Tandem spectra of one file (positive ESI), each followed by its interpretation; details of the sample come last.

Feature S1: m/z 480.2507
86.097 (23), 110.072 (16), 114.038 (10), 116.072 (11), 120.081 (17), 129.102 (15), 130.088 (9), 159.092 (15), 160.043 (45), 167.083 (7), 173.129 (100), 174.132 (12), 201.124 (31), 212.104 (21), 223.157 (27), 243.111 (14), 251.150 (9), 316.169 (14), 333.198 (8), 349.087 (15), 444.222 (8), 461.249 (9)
Fragments with one fitting formula: 159.092 C10H11N2+, 120.081 C8H10N+, 86.097 C5H12N+. Commonly read as 120.081 (phenylalanine immonium), 86.097 (leucine or isoleucine immonium), though other structures fit. No formula scored well. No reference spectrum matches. RT 183 s.

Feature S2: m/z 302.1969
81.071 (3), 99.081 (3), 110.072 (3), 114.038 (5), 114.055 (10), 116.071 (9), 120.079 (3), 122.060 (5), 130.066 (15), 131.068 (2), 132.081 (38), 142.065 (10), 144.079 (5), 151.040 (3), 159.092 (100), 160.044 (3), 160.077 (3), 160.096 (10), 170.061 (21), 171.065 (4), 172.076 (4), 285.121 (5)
Best ion formula, uncertain: C15H28NO5+. This scan alone may not settle the call. Much of the strong signal is not assigned to this ion. RT 183 s.

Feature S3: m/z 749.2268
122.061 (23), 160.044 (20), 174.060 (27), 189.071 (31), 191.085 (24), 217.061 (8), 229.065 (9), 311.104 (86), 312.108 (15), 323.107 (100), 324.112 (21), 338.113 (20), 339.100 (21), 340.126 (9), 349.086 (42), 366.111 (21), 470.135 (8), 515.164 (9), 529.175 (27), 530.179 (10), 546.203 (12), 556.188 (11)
C32H41N6O11S2+; most likely C32H40N6O11S2 as [M+H]+. No structure assigned. Estimated probability 0.89. RT 190 s.
Chance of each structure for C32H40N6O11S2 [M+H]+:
CC1(C)SC(C(NC(=O)C(NC(=O)C(NC(=O)C(N)c2ccc(O)cc2)C2NC(C(=O)O)C(C)(C)S2)c2ccc(O)cc2)C(=O)O)NC1C(=O)O: 35%
CC1(C)SC(CNC(=O)C(NC(=O)C(NC(=O)C(NC(=O)O)c2ccc(O)cc2)C2NC(C(=O)O)C(C)(C)S2)c2ccc(O)cc2)NC1C(=O)O (in silico): 6%
CC1(C)SC(CN(C(=O)O)C(=O)C(NC(=O)C(NC(=O)C(N)c2ccc(O)cc2)C2NC(C(=O)O)C(C)(C)S2)c2ccc(O)cc2)NC1C(=O)O (in silico): 3%
not listed: 56%
Peak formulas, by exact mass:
122.061: C7H8NO+
160.044: C6H10NO2S+
189.071: C15H9+

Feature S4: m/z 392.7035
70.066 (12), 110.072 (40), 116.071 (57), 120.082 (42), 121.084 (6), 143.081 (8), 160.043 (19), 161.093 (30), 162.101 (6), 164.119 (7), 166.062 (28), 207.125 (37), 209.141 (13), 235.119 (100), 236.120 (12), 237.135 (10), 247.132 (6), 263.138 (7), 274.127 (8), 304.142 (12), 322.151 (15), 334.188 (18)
Fragments with one fitting formula: 161.093 C6H13N2O3+, 120.082 C8H10N+, 116.071 C5H10NO2+, 70.066 C4H8N+. Commonly read as 120.082 (phenylalanine immonium), though other structures fit. No formula scored well. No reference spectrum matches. RT 191 s.

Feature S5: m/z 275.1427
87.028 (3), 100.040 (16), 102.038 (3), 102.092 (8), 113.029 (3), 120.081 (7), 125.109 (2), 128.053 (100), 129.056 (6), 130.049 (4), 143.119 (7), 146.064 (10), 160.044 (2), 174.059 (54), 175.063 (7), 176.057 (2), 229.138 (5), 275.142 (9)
Best ion formula, uncertain: C12H23N2O3S+. Estimated probability 0.61. RT 192 s.
Peak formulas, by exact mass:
100.040: C4H6NO2+ (C8H17NOS lost)
102.092: C5H12NO+ (C7H11NO2S lost)
120.081: C8H10N+ (C4H13NO3S lost)
128.053: C6H10NS+ (C6H13NO3 lost)
143.119: C7H15N2O+ (C5H8O2S lost)
146.064: C6H12NOS+ (C6H11NO2 lost)
174.059: C7H12NO2S+ (C5H11NO lost)
229.138: C11H21N2OS+ (CH2O2 lost)
275.142: C12H23N2O3S+ precursor

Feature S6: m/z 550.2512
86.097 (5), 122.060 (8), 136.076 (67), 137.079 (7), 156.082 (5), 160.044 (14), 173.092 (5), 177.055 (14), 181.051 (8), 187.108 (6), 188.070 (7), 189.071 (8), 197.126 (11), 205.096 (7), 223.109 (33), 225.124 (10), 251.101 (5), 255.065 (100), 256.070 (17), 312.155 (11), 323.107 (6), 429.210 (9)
C25H36N5O9+; most likely C25H35N5O9 as [M+H]+. No structure assigned. Estimated probability 0.77. RT 193 s.
Peak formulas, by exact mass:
86.097: C5H12N+
122.060: C7H8NO+
136.076: C8H10NO+
173.092: C7H13N2O3+
177.055: C10H9O3+
187.108: C8H15N2O3+
188.070: C11H10NO2+
189.071: C15H9+
223.109: C11H15N2O3+
225.124: C11H17N2O3+
255.065: C15H11O4+
312.155: C14H22N3O5+

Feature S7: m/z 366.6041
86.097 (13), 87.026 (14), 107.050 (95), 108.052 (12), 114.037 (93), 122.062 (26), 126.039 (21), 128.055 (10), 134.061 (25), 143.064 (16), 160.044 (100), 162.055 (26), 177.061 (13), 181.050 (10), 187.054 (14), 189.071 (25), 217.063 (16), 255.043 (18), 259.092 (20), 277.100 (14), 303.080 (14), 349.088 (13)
Fragments with one fitting formula: 107.050 C7H7O+, 86.097 C5H12N+. No formula scored well. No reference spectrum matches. RT 194 s.

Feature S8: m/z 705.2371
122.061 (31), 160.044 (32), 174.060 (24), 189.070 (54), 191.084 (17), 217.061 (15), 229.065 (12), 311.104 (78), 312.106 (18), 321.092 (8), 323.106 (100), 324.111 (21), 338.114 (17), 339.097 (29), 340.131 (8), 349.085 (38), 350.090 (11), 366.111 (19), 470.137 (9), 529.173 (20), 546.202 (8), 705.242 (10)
[M+H]+ of C31H40N6O9S2; a weak lead is CC1(C)SC(CNC(=O)C(NC(=O)C(NC(=O)C(N)c2ccc(O)cc2)C2NC(C(=O)O)C(C)(C)S2)c2ccc(O)cc2)NC1C(=O)O or something close to it. Estimated probability 0.52. RT 194 s.
Chance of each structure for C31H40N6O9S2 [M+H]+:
CC1(C)SC(CNC(=O)C(NC(=O)C(NC(=O)C(N)c2ccc(O)cc2)C2NC(C(=O)O)C(C)(C)S2)c2ccc(O)cc2)NC1C(=O)O: 39%
not listed: 61%
Peak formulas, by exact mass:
122.061: C7H8NO+
174.060: C7H12NO2S+
705.242: C31H41N6O9S2+ precursor

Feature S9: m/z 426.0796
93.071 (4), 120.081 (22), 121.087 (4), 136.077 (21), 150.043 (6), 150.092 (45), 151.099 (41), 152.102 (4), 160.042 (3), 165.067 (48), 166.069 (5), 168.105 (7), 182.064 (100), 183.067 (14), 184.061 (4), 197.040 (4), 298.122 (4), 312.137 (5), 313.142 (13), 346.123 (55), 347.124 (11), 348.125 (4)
C17H20N3O6S2+; most likely C17H19N3O6S2 as [M+H]+. No structure assigned. Estimated probability 0.75. RT 195 s.
Peak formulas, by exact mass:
120.081: C8H10N+
136.077: C8H10NO+
150.092: C9H12NO+
151.099: C9H13NO+•
165.067: C8H9N2O2+
182.064: C9H12NOS+
312.137: C17H18N3O3+ (H2O3S2 lost)
313.142: C17H19N3O3+•
346.123: C17H20N3O3S+ (SO3 lost)

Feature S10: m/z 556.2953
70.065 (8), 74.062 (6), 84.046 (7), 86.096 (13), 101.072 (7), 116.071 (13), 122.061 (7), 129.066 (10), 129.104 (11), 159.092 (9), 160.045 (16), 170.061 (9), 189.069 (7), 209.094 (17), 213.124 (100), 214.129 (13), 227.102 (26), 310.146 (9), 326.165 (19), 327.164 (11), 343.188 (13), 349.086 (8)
Best ion formula, uncertain: C25H42N5O9+. This scan alone may not settle the call. Estimated probability 0.69. RT 199 s.
Chance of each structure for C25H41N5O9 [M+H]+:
CC(=O)NC(C(=O)NC(C(=O)NC(C(=O)N1CCCC1C(=O)N1CCCC1C(=O)O)C(C)C)C(C)O)C(C)O (in silico): 13%
not listed: 87%
Peak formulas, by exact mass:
70.065: C4H8N+
86.096: C5H12N+
101.072: C4H9N2O+
116.071: C5H10NO2+
122.061: C7H8NO+
129.066: C5H9N2O2+
159.092: C10H11N2+
170.061: C11H8NO+
209.094: C13H11N3+•
213.124: C10H17N2O3+
343.188: C16H27N2O6+

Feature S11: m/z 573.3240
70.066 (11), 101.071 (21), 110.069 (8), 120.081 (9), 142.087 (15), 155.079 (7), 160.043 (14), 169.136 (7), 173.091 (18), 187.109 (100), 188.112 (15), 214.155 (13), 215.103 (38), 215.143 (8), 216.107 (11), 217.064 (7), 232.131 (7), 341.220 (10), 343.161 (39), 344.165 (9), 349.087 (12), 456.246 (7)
C25H45N6O9+; most likely C25H44N6O9 as [M+H]+. No structure assigned. Estimated probability 0.88. RT 202 s.
Chance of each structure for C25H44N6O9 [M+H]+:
CC(C)CC(NC(=O)C(CCC(N)=O)NC(=O)C(NC(=O)C(N)CC(=O)O)C(C)C)C(=O)NC(C(=O)O)C(C)C (in silico): 7%
CCC(C)C(NC(=O)C(CCC(N)=O)NC(=O)C(NC(=O)C(N)CC(=O)O)C(C)C)C(=O)NC(C(=O)O)C(C)C (in silico): 4%
not listed: 89%
Peak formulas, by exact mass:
70.066: C4H8N+
101.071: C4H9N2O+
120.081: C8H10N+
142.087: C7H12NO2+
187.109: C8H15N2O3+
214.155: C10H20N3O2+
232.131: C9H18N3O4+
341.220: C16H29N4O4+
343.161: C14H23N4O6+
349.087: C10H15N5O9+•
456.246: C20H34N5O7+ (C5H11NO2 lost)

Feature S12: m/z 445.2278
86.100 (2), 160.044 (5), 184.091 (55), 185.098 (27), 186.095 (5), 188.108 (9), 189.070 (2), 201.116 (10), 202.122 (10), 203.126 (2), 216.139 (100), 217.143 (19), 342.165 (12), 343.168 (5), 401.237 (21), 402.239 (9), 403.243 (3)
Ranked ion formulas (unconfirmed): C23H33N4O3S+, score 0.12. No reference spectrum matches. RT 204 s.

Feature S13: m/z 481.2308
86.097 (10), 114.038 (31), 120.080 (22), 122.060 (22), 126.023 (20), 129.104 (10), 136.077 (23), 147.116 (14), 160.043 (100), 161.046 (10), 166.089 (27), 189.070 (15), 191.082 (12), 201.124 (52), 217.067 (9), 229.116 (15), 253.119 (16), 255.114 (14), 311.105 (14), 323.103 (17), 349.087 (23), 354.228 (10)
Best ion formula, uncertain: C22H33N4O8+. This scan alone may not settle the call. RT 207 s.

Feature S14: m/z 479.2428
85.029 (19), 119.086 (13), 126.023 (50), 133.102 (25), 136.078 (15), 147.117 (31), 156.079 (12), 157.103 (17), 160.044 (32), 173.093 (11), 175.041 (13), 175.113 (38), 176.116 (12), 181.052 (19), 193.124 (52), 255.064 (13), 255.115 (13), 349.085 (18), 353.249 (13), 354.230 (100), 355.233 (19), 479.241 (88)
Fragments with one fitting formula: 147.117 C11H15+, 133.102 C10H13+, 119.086 C9H11+, 85.029 C4H5O2+. No formula scored well. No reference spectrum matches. RT 216 s.

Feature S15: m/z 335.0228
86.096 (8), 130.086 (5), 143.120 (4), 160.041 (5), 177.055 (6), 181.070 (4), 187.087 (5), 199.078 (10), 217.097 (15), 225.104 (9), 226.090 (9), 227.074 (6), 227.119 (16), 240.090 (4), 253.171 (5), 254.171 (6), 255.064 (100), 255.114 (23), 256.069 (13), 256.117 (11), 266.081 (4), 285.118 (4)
C15H11O7S+; most likely C15H10O7S as [M+H]+. No structure assigned. This scan alone may not settle the call. Estimated probability 0.92. RT 217 s.
Chance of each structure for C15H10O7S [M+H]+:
Daidzein 4'-sulfate, O=c1c(-c2ccc(OS(=O)(=O)O)cc2)coc2cc(O)ccc12: 17%
[3-(4-hydroxyphenyl)-4-oxochromen-7-yl] hydrogen sulfate, O=c1c(-c2ccc(O)cc2)coc2cc(OS(=O)(=O)O)ccc12: 6%
not listed: 77%
Peak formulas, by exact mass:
255.064: C15H11O4+ (SO3 lost)

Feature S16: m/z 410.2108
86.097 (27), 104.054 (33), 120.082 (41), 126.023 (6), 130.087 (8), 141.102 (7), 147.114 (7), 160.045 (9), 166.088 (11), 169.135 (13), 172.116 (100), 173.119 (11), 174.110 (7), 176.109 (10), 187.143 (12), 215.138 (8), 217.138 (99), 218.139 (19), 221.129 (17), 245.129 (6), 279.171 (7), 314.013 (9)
C20H32N3O4S+; most likely C20H31N3O4S as [M+H]+. No structure assigned. Estimated probability 0.96. RT 220 s.
Chance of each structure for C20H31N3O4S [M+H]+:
Met-Leu-Phe acetate salt, CSCCC(N)C(=O)NC(CC(C)C)C(=O)NC(Cc1ccccc1)C(=O)O: 30%
Met-Ile-Phe, CCC(C)C(NC(=O)C(N)CCSC)C(=O)NC(Cc1ccccc1)C(=O)O: 10%
not listed: 60%
Peak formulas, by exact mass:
86.097: C5H12N+
104.054: C4H10NS+
120.082: C8H10N+
126.023: C2H8NO3S+
130.087: C6H12NO2+
141.102: C7H13N2O+
147.114: C6H15N2O2+
172.116: C9H18NS+
217.138: C10H21N2OS+ (C10H11NO3 lost)
221.129: C12H17N2O2+ (C8H15NO2S lost)
245.129: C14H17N2O2+ (C6H15NO2S lost)
279.171: C15H23N2O3+ (C5H9NOS lost)

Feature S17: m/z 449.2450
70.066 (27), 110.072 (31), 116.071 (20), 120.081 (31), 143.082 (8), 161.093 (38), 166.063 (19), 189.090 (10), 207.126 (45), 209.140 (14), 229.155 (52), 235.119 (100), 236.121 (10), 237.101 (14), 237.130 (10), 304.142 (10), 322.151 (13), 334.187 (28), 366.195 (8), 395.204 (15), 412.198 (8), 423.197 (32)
Reads as magnesium adduct ion (MgC17H37N4O8+). Estimated probability 0.81. RT 221 s.

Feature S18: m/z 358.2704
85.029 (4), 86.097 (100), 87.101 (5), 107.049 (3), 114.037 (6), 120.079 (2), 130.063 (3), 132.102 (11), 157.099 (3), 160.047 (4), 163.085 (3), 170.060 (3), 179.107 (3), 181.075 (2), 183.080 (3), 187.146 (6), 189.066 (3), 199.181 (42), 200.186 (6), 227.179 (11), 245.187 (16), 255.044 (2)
C18H36N3O4+; most likely C18H35N3O4 as [M+H]+. No structure assigned. Estimated probability 0.96. RT 222 s.
Chance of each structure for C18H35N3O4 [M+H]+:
Leu-leu-leu, CC(C)CC(N)C(=O)NC(CC(C)C)C(=O)NC(CC(C)C)C(=O)O: 15%
Ile-Ile-Ile, CCC(C)C(N)C(=O)NC(C(=O)NC(C(=O)O)C(C)CC)C(C)CC: 4%
not listed: 81%
Peak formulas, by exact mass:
86.097: C5H12N+
132.102: C6H14NO2+
187.146: C9H19N2O2+ (C9H17NO2 lost)
199.181: C11H23N2O+ (C7H13NO3 lost)
245.187: C12H25N2O3+ (C6H11NO lost)

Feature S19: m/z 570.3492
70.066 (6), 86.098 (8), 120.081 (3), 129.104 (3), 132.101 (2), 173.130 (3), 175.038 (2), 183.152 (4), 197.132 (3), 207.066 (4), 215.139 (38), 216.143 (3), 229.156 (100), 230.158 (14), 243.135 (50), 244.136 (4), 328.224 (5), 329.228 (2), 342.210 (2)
C27H48N5O8+; most likely C27H47N5O8 as [M+H]+. No structure assigned. Estimated probability 0.76. RT 223 s.
Peak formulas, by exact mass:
86.098: C5H12N+
215.139: C10H19N2O3+
229.156: C11H21N2O3+
243.135: C11H19N2O4+
328.224: C16H30N3O4+

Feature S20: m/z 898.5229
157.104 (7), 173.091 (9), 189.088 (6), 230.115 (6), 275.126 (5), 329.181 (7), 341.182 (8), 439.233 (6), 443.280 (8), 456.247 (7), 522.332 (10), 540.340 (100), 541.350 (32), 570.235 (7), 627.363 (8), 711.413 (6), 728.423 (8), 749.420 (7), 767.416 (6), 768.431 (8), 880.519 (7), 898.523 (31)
Best ion formula, uncertain: C41H72N9O13+. Estimated probability 0.57. RT 226 s.
Peak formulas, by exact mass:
570.235: C19H36N7O13+
711.413: C30H59N6O13+ (C11H13N3 lost)
749.420: C35H57N8O10+ (C6H15NO3 lost)
767.416: C36H59N6O12+ (C5H13N3O lost)
880.519: C41H70N9O12+ (H2O lost)
898.523: C41H72N9O13+ precursor

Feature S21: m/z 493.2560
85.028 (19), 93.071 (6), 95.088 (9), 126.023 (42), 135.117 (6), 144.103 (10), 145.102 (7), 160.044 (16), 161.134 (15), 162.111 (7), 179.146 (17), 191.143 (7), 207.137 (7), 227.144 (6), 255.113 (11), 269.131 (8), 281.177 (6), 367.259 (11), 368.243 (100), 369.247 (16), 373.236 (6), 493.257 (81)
Fragments with one fitting formula: 161.134 C12H17+, 145.102 C11H13+, 144.103 C7H14NO2+, 135.117 C10H15+. No formula scored well. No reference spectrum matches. RT 227 s.

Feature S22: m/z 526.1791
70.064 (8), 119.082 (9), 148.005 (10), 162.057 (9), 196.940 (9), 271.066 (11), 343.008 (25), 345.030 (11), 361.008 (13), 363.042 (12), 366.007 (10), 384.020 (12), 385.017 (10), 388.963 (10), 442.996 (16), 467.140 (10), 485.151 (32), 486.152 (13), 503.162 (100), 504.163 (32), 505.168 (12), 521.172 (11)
No formula scored well. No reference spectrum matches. RT 235 s.

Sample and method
Source: Acinonyx jubatus
MS platform: maXis
Preparation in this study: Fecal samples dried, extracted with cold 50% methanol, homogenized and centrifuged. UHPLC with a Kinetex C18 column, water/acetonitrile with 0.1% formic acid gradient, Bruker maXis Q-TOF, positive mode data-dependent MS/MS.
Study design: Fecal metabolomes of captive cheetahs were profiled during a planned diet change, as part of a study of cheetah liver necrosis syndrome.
Material: feces
Method: C18 UHPLC, maXis Q-TOF, positive mode
Extract: 50% methanol
Treatment: beef-only diet
Title: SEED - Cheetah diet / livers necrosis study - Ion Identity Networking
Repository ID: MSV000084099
